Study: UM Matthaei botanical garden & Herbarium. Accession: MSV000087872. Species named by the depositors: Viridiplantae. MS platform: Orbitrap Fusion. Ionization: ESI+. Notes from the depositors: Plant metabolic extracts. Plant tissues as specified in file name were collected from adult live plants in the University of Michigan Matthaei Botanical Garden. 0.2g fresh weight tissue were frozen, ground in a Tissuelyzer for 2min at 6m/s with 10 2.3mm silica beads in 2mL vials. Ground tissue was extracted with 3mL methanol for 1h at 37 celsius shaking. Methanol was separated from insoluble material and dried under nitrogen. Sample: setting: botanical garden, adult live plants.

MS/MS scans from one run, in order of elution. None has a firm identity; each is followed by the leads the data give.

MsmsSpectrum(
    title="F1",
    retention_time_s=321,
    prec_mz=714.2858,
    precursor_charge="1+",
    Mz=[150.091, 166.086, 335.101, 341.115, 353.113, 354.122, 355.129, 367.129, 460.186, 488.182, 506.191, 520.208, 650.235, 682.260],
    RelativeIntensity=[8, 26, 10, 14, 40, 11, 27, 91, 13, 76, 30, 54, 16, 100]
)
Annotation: Ion C35H44N3O13+, likely [M+H]+ of C35H43N3O13; structure open.
Assigned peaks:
- 150.091 C9H12NO+
- 166.086 C9H12NO2+
- 341.115 C21H15N3O2+•
- 353.113 C19H17N2O5+
- 354.122 C19H18N2O5+•
- 355.129 C19H19N2O5+
- 367.129 C20H19N2O5+
- 460.186 C26H26N3O5+
- 488.182 C27H26N3O6+
- 506.191 C27H28N3O7+
- 520.208 C28H30N3O7+
- 650.235 C33H36N3O11+ (C2H8O2 lost)
- 682.260 C34H40N3O12+ (CH4O lost)

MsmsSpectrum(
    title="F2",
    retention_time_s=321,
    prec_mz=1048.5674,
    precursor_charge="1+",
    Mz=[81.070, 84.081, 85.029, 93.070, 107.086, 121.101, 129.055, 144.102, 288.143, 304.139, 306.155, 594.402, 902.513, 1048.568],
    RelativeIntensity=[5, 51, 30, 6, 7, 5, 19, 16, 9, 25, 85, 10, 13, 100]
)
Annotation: Best ion formula, uncertain: C51H86NO21+.
Assigned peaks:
- 81.070 C6H9+
- 84.081 C5H10N+
- 85.029 C4H5O2+
- 93.070 C7H9+
- 107.086 C8H11+
- 121.101 C9H13+
- 129.055 C6H9O3+
- 144.102 C7H14NO2+
- 288.143 C13H22NO6+
- 304.139 C13H22NO7+
- 306.155 C13H24NO7+
- 902.513 C45H76NO17+
- 1048.568 C51H86NO21+ precursor

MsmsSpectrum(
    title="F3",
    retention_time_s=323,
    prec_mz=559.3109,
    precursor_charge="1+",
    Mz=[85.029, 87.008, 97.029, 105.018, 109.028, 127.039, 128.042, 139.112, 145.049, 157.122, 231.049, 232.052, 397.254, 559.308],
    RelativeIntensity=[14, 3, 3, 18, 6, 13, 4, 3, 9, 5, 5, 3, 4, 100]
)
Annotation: Best ion formula, uncertain: C28H47O11+.
Assigned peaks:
- 85.029 C4H5O2+
- 87.008 C3H3O3+
- 97.029 C5H5O2+
- 105.018 C3H5O4+
- 109.028 C6H5O2+
- 127.039 C6H7O3+
- 139.112 C9H15O+
- 145.049 C6H9O4+
- 157.122 C9H17O2+
- 231.049 C9H11O7+
- 559.308 C28H47O11+ precursor

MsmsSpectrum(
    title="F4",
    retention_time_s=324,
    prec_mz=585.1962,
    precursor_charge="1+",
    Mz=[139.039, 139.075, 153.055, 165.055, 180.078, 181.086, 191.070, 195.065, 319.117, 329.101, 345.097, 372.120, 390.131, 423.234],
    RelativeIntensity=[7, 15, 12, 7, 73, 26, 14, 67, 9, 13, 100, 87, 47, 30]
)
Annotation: Ion C30H33O12+, likely [M+H]+ of C30H32O12; structure open.
Assigned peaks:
- 139.039 C7H7O3+
- 139.075 C8H11O2+
- 153.055 C8H9O3+
- 165.055 C9H9O3+
- 180.078 C10H12O3+•
- 181.086 C10H13O3+
- 191.070 C11H11O3+
- 195.065 C10H11O4+
- 319.117 C17H19O6+
- 329.101 C18H17O6+
- 345.097 C18H17O7+
- 372.120 C20H20O7+•
- 390.131 C20H22O8+•

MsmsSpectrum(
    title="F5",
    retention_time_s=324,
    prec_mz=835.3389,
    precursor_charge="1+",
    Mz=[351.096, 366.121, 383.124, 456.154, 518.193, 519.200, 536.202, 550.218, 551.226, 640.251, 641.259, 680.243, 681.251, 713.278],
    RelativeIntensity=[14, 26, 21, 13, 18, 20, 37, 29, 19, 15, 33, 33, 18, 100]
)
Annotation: Best ion formula, uncertain: C42H51N4O14+.
Assigned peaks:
- 351.096 C16H17NO8+•
- 366.121 C20H18N2O5+•
- 456.154 C26H22N3O5+
- 518.193 C28H28N3O7+
- 519.200 C30H31O8+
- 536.202 C28H30N3O8+
- 550.218 C29H32N3O8+
- 551.226 C29H33N3O8+•
- 640.251 C32H38N3O11+
- 680.243 C34H38N3O12+
- 681.251 C34H39N3O12+•

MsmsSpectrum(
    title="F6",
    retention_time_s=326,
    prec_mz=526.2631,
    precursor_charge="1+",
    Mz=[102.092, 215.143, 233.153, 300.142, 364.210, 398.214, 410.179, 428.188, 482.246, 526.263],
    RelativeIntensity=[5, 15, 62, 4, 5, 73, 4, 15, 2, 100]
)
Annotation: Best ion formula, uncertain: C26H40NO10+. This scan alone may not settle the call.
Assigned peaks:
- 215.143 C15H19O+
- 233.153 C15H21O2+
- 526.263 C26H40NO10+ precursor

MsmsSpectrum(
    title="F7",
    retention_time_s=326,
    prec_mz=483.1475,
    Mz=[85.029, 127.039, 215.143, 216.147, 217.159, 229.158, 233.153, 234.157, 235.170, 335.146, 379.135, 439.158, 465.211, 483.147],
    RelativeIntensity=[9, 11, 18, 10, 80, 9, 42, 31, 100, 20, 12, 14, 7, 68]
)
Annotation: Best ion formula, uncertain: C20H28NaO12+.
Assigned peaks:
- 85.029 C4H5O2+
- 127.039 C6H7O3+
- 215.143 C15H19O+
- 217.159 C15H21O+
- 229.158 C16H21O+
- 233.153 C15H21O2+
- 235.170 C15H23O2+
- 335.146 C16H24NaO6+
- 379.135 C17H24NaO8+
- 439.158 C19H28NaO10+ (CO2 lost)
- 483.147 C20H28NaO12+ precursor

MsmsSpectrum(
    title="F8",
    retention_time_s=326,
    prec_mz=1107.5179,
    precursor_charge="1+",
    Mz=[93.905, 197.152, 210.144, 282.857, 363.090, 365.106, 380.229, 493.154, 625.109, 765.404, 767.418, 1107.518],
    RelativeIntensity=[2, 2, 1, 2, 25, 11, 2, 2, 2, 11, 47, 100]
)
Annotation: [M+Na]+ of C50H84O25; a weak lead is Capsianoside ii, C=CC(C)(CCC=C(C)CCC=C(C)CCC=C(C)COC1OC(C)C(O)C(OC2OC(COC3OC(C)C(O)C(O)C3O)C(O)C(O)C2O)C1O)OC1OC(CO)C(O)C(O)C1OC1OC(CO)C(O)C(O)C1O or something close to it.
Assigned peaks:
- 363.090 C12H20NaO11+
- 365.106 C12H22NaO11+
- 767.418 C38H64NaO14+
- 1107.518 C50H84NaO25+ precursor
Structure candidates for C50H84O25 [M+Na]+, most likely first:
- Capsianoside ii, C=CC(C)(CCC=C(C)CCC=C(C)CCC=C(C)COC1OC(C)C(O)C(OC2OC(COC3OC(C)C(O)C(O)C3O)C(O)C(O)C2O)C1O)OC1OC(CO)C(O)C(O)C1OC1OC(CO)C(O)C(O)C1O 0.61
- C=CC(C)(CCC=C(C)CCC=C(C)CCC=C(C)COC1OC(COC2OC(C)C(O)C(O)C2O)C(OC2OC(C)C(O)C(O)C2O)C(O)C1O)OC1OC(CO)C(O)C(O)C1OC1OC(CO)C(O)C(O)C1O 0.12
- C=CC(C)(CCC=C(C)CCC=C(C)CCC=C(C)COC1OC(COC2OC(C)C(O)C(O)C2O)C(OC2OC(C)C(O)C(O)C2O)C(O)C1O)OC1OC(CO)C(OC2OC(CO)C(O)C(O)C2O)C(O)C1O 0.09
- C=CC(C)(CCC=C(CC)CCC=C(C)CCC=C(C)OC1OC(COC2OC(C)C(O)C(O)C2O)C(OC2OC(C)C(O)C(O)C2O)C(O)C1O)OC1OC(CO)C(OC2OC(CO)C(O)C(O)C2O)C(O)C1O 0.04
- none of these 0.14

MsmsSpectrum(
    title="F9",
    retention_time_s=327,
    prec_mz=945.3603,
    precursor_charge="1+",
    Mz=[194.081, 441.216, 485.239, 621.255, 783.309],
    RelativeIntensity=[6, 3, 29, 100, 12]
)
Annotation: Losses from the precursor: C6H10O5 to 783.309, C12H20O10 to 621.255. No formula scored well. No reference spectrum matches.

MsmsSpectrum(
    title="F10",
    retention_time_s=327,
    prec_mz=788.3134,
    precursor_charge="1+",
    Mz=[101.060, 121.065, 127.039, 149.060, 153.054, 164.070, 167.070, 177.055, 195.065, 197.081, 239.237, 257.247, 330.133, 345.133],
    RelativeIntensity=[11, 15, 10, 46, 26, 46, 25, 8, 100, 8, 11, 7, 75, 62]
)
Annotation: Low-mass fragments fit 153.054 C8H9O3+, 127.039 C6H7O3+, 121.065 C8H9O+, 101.060 C5H9O2+. No formula scored well. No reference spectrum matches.

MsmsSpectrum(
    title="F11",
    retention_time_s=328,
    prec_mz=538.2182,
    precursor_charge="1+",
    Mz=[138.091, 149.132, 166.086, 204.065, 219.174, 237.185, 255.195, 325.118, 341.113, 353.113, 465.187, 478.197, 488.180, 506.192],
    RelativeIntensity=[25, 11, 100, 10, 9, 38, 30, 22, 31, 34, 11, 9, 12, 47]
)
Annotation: Ion C28H32N3O8+, likely [M+H]+ of C28H31N3O8; structure open.
Assigned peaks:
- 138.091 C8H12NO+
- 149.132 C11H17+
- 166.086 C9H12NO2+
- 204.065 C11H10NO3+
- 219.174 C15H23O+
- 237.185 C15H25O2+
- 325.118 C18H17N2O4+
- 341.113 C18H17N2O5+
- 353.113 C19H17N2O5+
- 478.197 C26H28N3O6+ (C2H4O2 lost)
- 488.180 C27H26N3O6+ (CH6O2 lost)
- 506.192 C27H28N3O7+ (CH4O lost)

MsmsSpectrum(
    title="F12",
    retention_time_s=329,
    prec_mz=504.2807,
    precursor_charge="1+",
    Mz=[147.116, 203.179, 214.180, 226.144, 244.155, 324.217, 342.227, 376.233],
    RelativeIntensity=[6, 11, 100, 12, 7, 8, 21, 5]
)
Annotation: Best ion formula, uncertain: C24H42NO10+.
Assigned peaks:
- 147.116 C11H15+
- 203.179 C15H23+
- 214.180 C12H24NO2+
- 226.144 C12H20NO3+
- 244.155 C12H22NO4+
- 324.217 C18H30NO4+
- 342.227 C18H32NO5+
- 376.233 C18H34NO7+

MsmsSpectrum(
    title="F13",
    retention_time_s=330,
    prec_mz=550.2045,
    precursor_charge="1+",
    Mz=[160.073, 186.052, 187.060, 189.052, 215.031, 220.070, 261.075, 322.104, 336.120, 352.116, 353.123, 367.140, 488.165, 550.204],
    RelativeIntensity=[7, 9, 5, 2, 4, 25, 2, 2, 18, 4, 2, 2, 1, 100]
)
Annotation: Ion C28H33NNaO9+, likely [M+Na]+ of C28H33NO9; structure open.
Assigned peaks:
- 160.073 C8H11NNaO+
- 186.052 C9H9NNaO2+
- 187.060 C8H11O5+
- 189.052 C9H10NaO3+
- 215.031 C10H8NaO4+
- 220.070 C10H13NaO4+•
- 261.075 C14H13O5+
- 322.104 C17H17NNaO4+
- 336.120 C18H19NNaO4+
- 352.116 C18H19NNaO5+
- 353.123 C17H21O8+
- 367.140 C18H23O8+
- 550.204 C28H33NNaO9+ precursor

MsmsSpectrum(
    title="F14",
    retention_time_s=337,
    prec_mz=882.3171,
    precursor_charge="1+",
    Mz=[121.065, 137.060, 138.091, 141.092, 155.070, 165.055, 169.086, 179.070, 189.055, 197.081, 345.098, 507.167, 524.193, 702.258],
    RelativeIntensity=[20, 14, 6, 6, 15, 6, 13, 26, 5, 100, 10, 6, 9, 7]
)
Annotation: Best ion formula, uncertain: C44H52NO18+. Another ion of the same compound would help confirm this.
Assigned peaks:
- 121.065 C8H9O+
- 137.060 C8H9O2+
- 138.091 C8H12NO+
- 141.092 C8H13O2+
- 155.070 C8H11O3+
- 165.055 C9H9O3+
- 169.086 C9H13O3+
- 179.070 C10H11O3+
- 189.055 C11H9O3+
- 197.081 C10H13O4+
- 507.167 C28H27O9+
- 524.193 C28H30NO9+

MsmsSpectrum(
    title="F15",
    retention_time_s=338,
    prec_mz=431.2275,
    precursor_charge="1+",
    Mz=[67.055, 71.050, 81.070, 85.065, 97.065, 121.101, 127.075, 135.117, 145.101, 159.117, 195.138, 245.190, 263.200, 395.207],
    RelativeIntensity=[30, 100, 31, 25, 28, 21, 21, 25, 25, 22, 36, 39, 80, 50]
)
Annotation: Losses from the precursor: 2 H2O to 395.207. Low-mass fragments fit 159.117 C12H15+, 135.117 C10H15+, 127.075 C7H11O2+, 121.101 C9H13+, 97.065 C6H9O+, 85.065 C5H9O+, 81.070 C6H9+. No formula scored well. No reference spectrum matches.

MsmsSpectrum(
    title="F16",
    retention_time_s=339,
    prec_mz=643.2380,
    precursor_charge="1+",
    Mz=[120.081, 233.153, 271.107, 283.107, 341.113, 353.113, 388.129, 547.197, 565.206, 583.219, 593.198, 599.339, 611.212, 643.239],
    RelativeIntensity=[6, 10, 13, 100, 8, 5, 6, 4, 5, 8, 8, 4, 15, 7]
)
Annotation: Best ion formula, uncertain: C33H39O13+. Another ion of the same compound would help confirm this. Some main peaks are unassigned, so the spectrum may be mixed.

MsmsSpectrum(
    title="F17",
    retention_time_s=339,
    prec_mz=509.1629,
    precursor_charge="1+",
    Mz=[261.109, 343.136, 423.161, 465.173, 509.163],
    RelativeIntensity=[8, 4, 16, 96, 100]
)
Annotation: Ion C22H30NaO12+, likely [M+Na]+ of C22H30O12; structure open.
Assigned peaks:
- 261.109 C13H18NaO4+
- 343.136 C14H24NaO8+
- 423.161 C19H28NaO9+ (C3H2O3 lost)
- 465.173 C21H30NaO10+ (CO2 lost)
- 509.163 C22H30NaO12+ precursor

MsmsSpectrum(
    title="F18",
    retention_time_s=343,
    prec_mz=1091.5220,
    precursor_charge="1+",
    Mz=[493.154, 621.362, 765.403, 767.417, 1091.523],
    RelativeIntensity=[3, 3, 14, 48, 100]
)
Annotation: [M+Na]+ of C50H84O24; a weak lead is C=CC(C)(CCC=C(C)CCC=C(C)CCC=C(C)COC1OC(COC2OC(C)C(O)C(O)C2O)C(OC2OC(C)C(O)C(O)C2O)C(O)C1O)OC1OC(CO)C(OC2OC(C)C(O)C(O)C2O)C(O)C1O or something close to it.
Assigned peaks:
- 765.403 C38H62NaO14+
- 767.417 C38H64NaO14+
- 1091.523 C50H84NaO24+ precursor
Structure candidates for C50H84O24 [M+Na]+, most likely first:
- C=CC(C)(CCC=C(C)CCC=C(C)CCC=C(C)COC1OC(COC2OC(C)C(O)C(O)C2O)C(OC2OC(C)C(O)C(O)C2O)C(O)C1O)OC1OC(CO)C(OC2OC(C)C(O)C(O)C2O)C(O)C1O 0.36
- none of these 0.64

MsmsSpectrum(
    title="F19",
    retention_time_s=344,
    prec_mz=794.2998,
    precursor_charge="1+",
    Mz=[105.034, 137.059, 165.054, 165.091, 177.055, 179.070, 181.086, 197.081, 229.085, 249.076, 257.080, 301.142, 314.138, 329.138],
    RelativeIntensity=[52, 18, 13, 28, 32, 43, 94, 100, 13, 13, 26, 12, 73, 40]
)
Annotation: Best ion formula, uncertain: C41H48NO15+.
Assigned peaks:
- 105.034 C7H5O+
- 137.059 C8H9O2+
- 165.054 C9H9O3+
- 165.091 C10H13O2+
- 177.055 C10H9O3+
- 179.070 C10H11O3+
- 181.086 C10H13O3+
- 197.081 C10H13O4+
- 229.085 C14H13O3+
- 249.076 C13H13O5+
- 257.080 C15H13O4+
- 314.138 C18H20NO4+
- 329.138 C19H21O5+

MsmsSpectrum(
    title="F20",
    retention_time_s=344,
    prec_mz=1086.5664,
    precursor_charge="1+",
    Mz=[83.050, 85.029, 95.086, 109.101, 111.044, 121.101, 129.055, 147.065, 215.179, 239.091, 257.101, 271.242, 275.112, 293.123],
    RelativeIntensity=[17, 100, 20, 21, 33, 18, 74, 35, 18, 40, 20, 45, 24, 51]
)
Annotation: [M+NH4]+ of C50H84O24; a weak lead is C=CC(C)(CCC=C(C)CCC=C(C)CCC=C(C)COC1OC(COC2OC(C)C(O)C(O)C2O)C(OC2OC(C)C(O)C(O)C2O)C(O)C1O)OC1OC(CO)C(OC2OC(C)C(O)C(O)C2O)C(O)C1O or something close to it. Class: Prenol lipids.
Assigned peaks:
- 83.050 C5H7O+
- 85.029 C4H5O2+
- 95.086 C7H11+
- 109.101 C8H13+
- 111.044 C6H7O2+
- 121.101 C9H13+
- 129.055 C6H9O3+
- 147.065 C6H11O4+
- 215.179 C16H23+
- 239.091 C12H15O5+
- 257.101 C12H17O6+
- 271.242 C20H31+
- 275.112 C12H19O7+
- 293.123 C12H21O8+
Structure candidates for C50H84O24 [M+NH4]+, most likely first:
- C=CC(C)(CCC=C(C)CCC=C(C)CCC=C(C)COC1OC(COC2OC(C)C(O)C(O)C2O)C(OC2OC(C)C(O)C(O)C2O)C(O)C1O)OC1OC(CO)C(OC2OC(C)C(O)C(O)C2O)C(O)C1O 0.29
- none of these 0.71

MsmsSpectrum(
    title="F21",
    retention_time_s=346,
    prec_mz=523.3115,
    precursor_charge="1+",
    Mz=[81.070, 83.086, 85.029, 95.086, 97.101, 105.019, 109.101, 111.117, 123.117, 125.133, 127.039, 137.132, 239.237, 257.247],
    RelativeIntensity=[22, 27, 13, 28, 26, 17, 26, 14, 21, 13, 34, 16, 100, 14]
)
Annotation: Ion C25H47O11+, likely [M+H]+ of C25H46O11; structure open.
Assigned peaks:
- 81.070 C6H9+
- 83.086 C6H11+
- 85.029 C4H5O2+
- 95.086 C7H11+
- 97.101 C7H13+
- 105.019 C3H5O4+
- 109.101 C8H13+
- 111.117 C8H15+
- 123.117 C9H15+
- 125.133 C9H17+
- 127.039 C6H7O3+
- 137.132 C10H17+
- 239.237 C16H31O+
- 257.247 C16H33O2+

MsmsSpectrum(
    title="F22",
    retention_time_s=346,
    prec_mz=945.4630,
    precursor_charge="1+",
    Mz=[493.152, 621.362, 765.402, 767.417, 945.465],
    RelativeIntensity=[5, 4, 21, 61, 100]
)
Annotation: Ion C44H74NaO20+, likely [M+Na]+ of C44H74O20; structure open. Class: Prenol lipids.
Assigned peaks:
- 493.152 C18H30NaO14+
- 765.402 C38H62NaO14+
- 767.417 C38H64NaO14+
- 945.465 C44H74NaO20+ precursor

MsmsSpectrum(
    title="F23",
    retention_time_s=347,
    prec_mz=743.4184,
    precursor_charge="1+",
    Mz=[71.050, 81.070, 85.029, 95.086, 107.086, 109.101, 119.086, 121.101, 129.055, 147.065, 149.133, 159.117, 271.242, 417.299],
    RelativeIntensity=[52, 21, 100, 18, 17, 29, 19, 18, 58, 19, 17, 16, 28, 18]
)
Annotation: Ion C38H63O14+, likely [M+H]+ of C38H62O14; structure open. Class: Prenol lipids.
Assigned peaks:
- 71.050 C4H7O+
- 81.070 C6H9+
- 85.029 C4H5O2+
- 95.086 C7H11+
- 107.086 C8H11+
- 109.101 C8H13+
- 119.086 C9H11+
- 121.101 C9H13+
- 129.055 C6H9O3+
- 147.065 C6H11O4+
- 149.133 C11H17+
- 159.117 C12H15+
- 271.242 C20H31+
- 417.299 C26H41O4+

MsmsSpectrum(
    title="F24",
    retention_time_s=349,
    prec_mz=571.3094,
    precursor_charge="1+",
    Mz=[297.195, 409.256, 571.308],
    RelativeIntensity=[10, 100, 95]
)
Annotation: Best ion formula, uncertain: C28H44N4NaO7+.
Assigned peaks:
- 409.256 C21H38NaO6+
- 571.308 C28H44N4NaO7+ precursor
Structure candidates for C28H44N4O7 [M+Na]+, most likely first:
- CC(C)c1[nH]nc(OC2OC(CO)C(O)C(O)C2O)c1Cc1ccc(CCCC(=O)NCCCN(C)C)cc1 0.20
- none of these 0.80

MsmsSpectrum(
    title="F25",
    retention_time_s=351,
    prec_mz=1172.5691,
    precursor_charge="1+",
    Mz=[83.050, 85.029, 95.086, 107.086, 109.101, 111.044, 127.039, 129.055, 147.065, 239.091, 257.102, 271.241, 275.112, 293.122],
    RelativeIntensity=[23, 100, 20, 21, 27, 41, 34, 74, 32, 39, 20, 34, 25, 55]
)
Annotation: Low-mass fragments fit 147.065 C6H11O4+, 129.055 C6H9O3+, 127.039 C6H7O3+, 111.044 C6H7O2+, 109.101 C8H13+, 107.086 C8H11+, 95.086 C7H11+, 85.029 C4H5O2+, 83.050 C5H7O+. No formula scored well. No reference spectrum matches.

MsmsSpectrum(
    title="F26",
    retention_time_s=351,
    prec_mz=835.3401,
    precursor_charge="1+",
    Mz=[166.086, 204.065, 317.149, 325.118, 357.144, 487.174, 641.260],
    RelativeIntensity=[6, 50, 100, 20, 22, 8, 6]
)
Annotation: Best ion formula, uncertain: C42H51N4O14+.
Assigned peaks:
- 166.086 C9H12NO2+
- 204.065 C11H10NO3+
- 317.149 C17H21N2O4+
- 325.118 C18H17N2O4+
- 357.144 C19H21N2O5+

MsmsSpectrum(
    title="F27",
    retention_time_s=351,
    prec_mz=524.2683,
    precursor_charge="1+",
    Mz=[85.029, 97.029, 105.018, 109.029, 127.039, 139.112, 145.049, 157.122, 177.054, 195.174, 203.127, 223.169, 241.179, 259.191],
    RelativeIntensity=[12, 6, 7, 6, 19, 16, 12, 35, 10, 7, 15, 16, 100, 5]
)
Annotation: Ion C23H42NO12+, likely [M+NH4]+ of C23H38O12; structure open.
Assigned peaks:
- 85.029 C4H5O2+
- 97.029 C5H5O2+
- 105.018 C3H5O4+
- 109.029 C6H5O2+
- 127.039 C6H7O3+
- 139.112 C9H15O+
- 145.049 C6H9O4+
- 157.122 C9H17O2+
- 177.054 C10H9O3+
- 195.174 C13H23O+
- 203.127 C10H19O4+
- 223.169 C14H23O2+
- 241.179 C14H25O3+
- 259.191 C14H27O4+

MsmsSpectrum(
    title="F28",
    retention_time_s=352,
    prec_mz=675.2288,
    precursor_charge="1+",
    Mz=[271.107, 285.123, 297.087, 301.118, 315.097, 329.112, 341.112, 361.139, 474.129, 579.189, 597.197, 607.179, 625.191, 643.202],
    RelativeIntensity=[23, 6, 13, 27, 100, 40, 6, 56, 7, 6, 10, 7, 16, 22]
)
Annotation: Ion C34H35N4O11+, likely [M+H]+ of C34H34N4O11; structure open.
Assigned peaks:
- 271.107 C15H15N2O3+
- 285.123 C16H17N2O3+
- 297.087 C16H13N2O4+
- 301.118 C16H17N2O4+
- 315.097 C16H15N2O5+
- 329.112 C17H17N2O5+
- 341.112 C18H17N2O5+
- 361.139 C18H21N2O6+
- 474.129 C25H20N3O7+
- 579.189 C32H27N4O7+ (C2H8O4 lost)
- 597.197 C32H29N4O8+ (C2H6O3 lost)
- 625.191 C33H29N4O9+ (CH6O2 lost)
- 643.202 C33H31N4O10+ (CH4O lost)

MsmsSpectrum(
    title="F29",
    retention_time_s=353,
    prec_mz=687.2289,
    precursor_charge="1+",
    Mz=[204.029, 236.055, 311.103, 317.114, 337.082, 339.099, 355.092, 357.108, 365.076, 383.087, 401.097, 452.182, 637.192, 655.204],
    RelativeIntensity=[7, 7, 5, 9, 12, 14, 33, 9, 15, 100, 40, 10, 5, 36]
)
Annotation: Ion C35H35N4O11+, likely [M+H]+ of C35H34N4O11; structure open.
Assigned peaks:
- 204.029 C10H6NO4+
- 236.055 C11H10NO5+
- 311.103 C17H15N2O4+
- 317.114 C16H17N2O5+
- 337.082 C18H13N2O5+
- 339.099 C21H13N3O2+•
- 355.092 C18H15N2O6+
- 357.108 C18H17N2O6+
- 365.076 C19H13N2O6+
- 383.087 C19H15N2O7+
- 401.097 C16H19NO11+•
- 452.182 C24H26N3O6+
- 637.192 C34H29N4O9+ (CH6O2 lost)
- 655.204 C34H31N4O10+ (CH4O lost)
